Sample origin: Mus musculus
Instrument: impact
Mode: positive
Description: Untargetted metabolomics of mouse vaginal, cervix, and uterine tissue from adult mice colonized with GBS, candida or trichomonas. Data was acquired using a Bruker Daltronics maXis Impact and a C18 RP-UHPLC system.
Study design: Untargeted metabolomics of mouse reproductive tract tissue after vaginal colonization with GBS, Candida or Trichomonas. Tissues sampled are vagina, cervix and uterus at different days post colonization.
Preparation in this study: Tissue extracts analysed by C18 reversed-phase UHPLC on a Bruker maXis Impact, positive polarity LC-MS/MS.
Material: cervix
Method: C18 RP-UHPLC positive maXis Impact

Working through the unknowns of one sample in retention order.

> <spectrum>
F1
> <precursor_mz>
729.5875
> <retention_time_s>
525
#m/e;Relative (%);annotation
146.983;8;
184.074;100;C5H15NO4P+
185.076;5;
339.289;10;C21H39O3+
543.493;7;C33H68O3P+
544.504;11;C40H64+•
667.488;5;
668.499;13;
669.500;7;
727.573;9;
//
Tentatively the lipid SM 36:2;O2 (C41H81N2O6P, [M+H]+). Estimated probability 0.61.

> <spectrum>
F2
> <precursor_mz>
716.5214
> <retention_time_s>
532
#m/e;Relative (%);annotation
95.085;3;
184.074;100;C5H15NO4P+
185.076;5;
239.240;3;
263.234;4;
282.286;3;
575.503;48;
576.507;27;
577.510;5;
686.446;3;
//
The ion is C39H75NO8P+. Class: Glycerophospholipids. This scan alone may not settle the call. Estimated probability 0.97.

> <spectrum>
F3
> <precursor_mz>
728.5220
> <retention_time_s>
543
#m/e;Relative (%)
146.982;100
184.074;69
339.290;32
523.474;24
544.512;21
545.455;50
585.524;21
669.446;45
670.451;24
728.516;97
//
Formula: undetermined. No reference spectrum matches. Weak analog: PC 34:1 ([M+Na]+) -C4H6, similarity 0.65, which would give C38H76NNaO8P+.

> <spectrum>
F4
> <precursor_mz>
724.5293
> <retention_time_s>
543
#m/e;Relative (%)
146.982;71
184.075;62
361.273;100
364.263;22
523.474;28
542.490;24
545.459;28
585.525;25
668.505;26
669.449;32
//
Ion formula probably C41H75NO7P+.

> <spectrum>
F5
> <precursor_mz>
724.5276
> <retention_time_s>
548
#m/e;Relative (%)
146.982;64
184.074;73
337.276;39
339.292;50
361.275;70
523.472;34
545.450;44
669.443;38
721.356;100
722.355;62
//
Ion formula probably C41H75NO7P+.

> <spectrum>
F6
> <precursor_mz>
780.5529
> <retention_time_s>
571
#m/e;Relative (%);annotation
86.097;6;C5H12N+
146.982;46;C2H5NaO4P+
184.074;100;
575.503;15;
576.508;6;
597.486;31;
598.490;14;
721.479;35;C39H71NaO8P+
722.482;15;
780.552;55;C42H80NNaO8P+ (precursor)
//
Ion formula probably C42H80NNaO8P+. Class: Glycerophospholipids. Estimated probability 0.62.

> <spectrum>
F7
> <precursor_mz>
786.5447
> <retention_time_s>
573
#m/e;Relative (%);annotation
86.097;2;
146.982;5;
164.009;2;
184.074;100;C5H15NO4P+
185.077;10;
603.534;3;
649.518;4;
783.571;8;
784.580;4;
786.542;15;C46H77NO7P+ (precursor)
//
Ion formula probably C46H77NO7P+. Estimated probability 0.54.

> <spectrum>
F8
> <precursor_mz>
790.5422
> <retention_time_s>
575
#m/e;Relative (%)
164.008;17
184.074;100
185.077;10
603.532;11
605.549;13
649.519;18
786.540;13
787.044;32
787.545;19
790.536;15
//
Ion formula probably C45H77NO8P+. This scan alone may not settle the call.

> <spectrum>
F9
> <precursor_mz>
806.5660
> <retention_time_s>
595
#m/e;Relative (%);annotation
86.098;11;C5H12N+
146.983;69;C2H5NaO4P+
184.074;100;
601.520;15;
623.501;41;
624.504;19;
747.494;46;C41H73NaO8P+
748.495;21;
804.549;12;
806.568;70;C44H82NNaO8P+ (precursor)
//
Ion formula probably C44H82NNaO8P+. Class: Glycerophospholipids. Estimated probability 0.74.

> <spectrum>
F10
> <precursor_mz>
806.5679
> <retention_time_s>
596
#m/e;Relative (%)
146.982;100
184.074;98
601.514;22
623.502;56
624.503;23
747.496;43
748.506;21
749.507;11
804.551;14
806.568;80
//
Losses from the precursor: C3H9N to 747.496. Formula: undetermined. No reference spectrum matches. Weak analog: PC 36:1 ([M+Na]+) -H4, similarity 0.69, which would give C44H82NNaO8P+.

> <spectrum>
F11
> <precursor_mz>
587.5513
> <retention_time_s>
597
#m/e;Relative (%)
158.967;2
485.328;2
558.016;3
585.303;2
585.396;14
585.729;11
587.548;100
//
The ion is C36H72N2NaO2+. Another ion of the same compound would help confirm this.

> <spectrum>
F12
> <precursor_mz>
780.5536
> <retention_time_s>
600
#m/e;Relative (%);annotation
146.982;75;C2H5NaO4P+
184.074;100;
575.505;26;
576.503;10;C36H66NO4+
597.487;48;
598.490;20;
721.477;42;
722.482;20;
723.487;9;
780.551;71;C42H80NNaO8P+ (precursor)
//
Ion formula probably C42H80NNaO8P+. Class: Glycerophospholipids. Estimated probability 0.62.

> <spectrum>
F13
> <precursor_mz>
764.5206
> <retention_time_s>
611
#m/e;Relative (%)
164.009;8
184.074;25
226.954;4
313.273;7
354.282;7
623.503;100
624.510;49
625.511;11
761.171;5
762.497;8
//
The ion is C43H75NO8P+.

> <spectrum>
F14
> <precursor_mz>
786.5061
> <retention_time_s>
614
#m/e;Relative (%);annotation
120.968;9;
164.009;13;C2H8NNaO4P+
184.074;100;
623.505;9;
645.486;24;
646.490;11;
649.516;8;
743.468;15;C41H69NaO8P+
784.585;7;
786.505;19;C43H74NNaO8P+ (precursor)
//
Ion formula probably C43H74NNaO8P+. Class: Glycerophospholipids. Estimated probability 0.52.

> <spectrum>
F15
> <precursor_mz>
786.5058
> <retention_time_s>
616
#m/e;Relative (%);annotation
164.009;20;C2H8NNaO4P+
184.074;100;
185.078;7;
623.503;9;
645.485;21;
646.491;9;
649.517;12;C41H70NaO4+
743.465;11;C41H69NaO8P+
784.577;7;
786.505;16;C43H74NNaO8P+ (precursor)
//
Ion formula probably C43H74NNaO8P+. Class: Glycerophospholipids. Estimated probability 0.52.

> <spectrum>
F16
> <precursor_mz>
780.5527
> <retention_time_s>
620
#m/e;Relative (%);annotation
146.983;81;C2H5NaO4P+
184.075;100;
226.952;14;
575.505;24;
597.492;49;C39H65O4+
598.494;24;
721.475;45;
722.481;19;
723.495;10;C39H73NaO8P+
780.552;72;C42H80NNaO8P+ (precursor)
//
Ion formula probably C42H80NNaO8P+. Class: Glycerophospholipids. Estimated probability 0.62.

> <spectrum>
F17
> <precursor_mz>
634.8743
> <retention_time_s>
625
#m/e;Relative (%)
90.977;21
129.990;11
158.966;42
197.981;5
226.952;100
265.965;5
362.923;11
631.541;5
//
Likely inorganic or metal-containing ion. Estimated probability 0.80.

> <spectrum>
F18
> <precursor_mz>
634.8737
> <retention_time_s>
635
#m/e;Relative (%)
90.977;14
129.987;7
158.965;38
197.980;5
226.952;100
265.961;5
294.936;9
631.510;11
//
Likely inorganic or metal-containing ion. Estimated probability 0.80.

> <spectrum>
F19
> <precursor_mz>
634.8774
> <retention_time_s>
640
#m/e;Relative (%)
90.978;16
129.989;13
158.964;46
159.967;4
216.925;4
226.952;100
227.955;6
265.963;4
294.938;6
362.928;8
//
Likely inorganic or metal-containing ion. Estimated probability 0.80.

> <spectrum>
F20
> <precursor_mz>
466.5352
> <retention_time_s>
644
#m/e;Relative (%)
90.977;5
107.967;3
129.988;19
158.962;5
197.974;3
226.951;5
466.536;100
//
Likely inorganic or metal-containing ion. Estimated probability 0.80.

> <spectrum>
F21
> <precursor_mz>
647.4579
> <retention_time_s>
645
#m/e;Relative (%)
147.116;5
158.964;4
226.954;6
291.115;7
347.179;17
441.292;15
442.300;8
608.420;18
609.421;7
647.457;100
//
Formula: undetermined. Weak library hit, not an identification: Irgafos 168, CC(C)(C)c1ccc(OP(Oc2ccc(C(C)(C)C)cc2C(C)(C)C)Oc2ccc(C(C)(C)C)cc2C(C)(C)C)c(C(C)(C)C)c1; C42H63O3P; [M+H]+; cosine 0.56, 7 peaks.

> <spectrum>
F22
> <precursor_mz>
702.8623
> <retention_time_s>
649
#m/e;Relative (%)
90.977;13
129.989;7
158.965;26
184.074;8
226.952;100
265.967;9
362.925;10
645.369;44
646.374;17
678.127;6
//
Probably not a sample metabolite as such: salt cluster ion, C7H14O21P2Na9+. Estimated probability 0.82.

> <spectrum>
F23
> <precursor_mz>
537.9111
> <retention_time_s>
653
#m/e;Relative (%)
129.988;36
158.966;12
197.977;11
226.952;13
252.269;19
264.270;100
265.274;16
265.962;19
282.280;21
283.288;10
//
Likely inorganic or metal-containing ion. This scan alone may not settle the call. Estimated probability 0.71.

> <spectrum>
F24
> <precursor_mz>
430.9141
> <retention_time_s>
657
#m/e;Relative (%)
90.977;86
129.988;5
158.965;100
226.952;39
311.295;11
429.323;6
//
Probably not a sample metabolite as such: salt cluster ion, C6H6O12Na7+. Estimated probability 0.84.

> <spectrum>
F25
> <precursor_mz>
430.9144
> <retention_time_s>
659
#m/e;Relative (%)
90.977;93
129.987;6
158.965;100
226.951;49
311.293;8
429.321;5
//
Probably not a sample metabolite as such: salt cluster ion, C6H6O12Na7+. Estimated probability 0.84.

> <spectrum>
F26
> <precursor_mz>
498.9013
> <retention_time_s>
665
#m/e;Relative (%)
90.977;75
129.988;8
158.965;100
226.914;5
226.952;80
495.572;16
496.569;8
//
Probably not a sample metabolite as such: salt cluster ion, C7H3O10F6Na6+. Estimated probability 0.96.

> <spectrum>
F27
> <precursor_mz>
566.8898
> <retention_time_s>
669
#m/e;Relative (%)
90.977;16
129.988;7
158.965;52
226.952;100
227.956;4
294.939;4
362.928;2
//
Likely inorganic or metal-containing ion. Estimated probability 0.80.

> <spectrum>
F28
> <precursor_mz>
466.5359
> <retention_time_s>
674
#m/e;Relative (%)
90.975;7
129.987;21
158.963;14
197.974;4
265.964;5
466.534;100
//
Likely inorganic or metal-containing ion. Estimated probability 0.80.

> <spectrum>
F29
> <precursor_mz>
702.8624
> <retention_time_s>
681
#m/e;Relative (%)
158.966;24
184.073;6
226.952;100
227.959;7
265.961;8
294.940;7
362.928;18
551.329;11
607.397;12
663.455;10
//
Probably not a sample metabolite as such: salt cluster ion, C7H14O21P2Na9+. This scan alone may not settle the call. Estimated probability 0.72.

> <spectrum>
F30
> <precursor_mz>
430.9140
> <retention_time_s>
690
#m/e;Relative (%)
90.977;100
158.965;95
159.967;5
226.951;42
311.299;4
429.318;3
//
Probably not a sample metabolite as such: salt cluster ion, C6H6O12Na7+. Estimated probability 0.84.

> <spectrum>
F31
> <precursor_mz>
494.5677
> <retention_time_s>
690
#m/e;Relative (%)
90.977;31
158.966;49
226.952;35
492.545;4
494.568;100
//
Likely inorganic or metal-containing ion. This scan alone may not settle the call. Estimated probability 0.77.

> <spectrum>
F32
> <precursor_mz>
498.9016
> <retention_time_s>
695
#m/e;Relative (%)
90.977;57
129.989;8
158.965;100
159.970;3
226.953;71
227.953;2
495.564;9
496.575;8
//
Probably not a sample metabolite as such: salt cluster ion, C7H3O10F6Na6+. Estimated probability 0.96.

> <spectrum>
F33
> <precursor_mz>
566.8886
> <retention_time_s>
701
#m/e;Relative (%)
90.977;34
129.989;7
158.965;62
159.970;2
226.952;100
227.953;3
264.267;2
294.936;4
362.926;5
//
Likely inorganic or metal-containing ion. Estimated probability 0.80.

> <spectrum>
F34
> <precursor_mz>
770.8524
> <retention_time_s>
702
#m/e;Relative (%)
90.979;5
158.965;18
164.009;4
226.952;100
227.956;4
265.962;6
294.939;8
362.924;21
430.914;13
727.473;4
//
Probably not a sample metabolite as such: salt cluster ion, C11H7O18F6Na10+. This scan alone may not settle the call. Estimated probability 0.88.
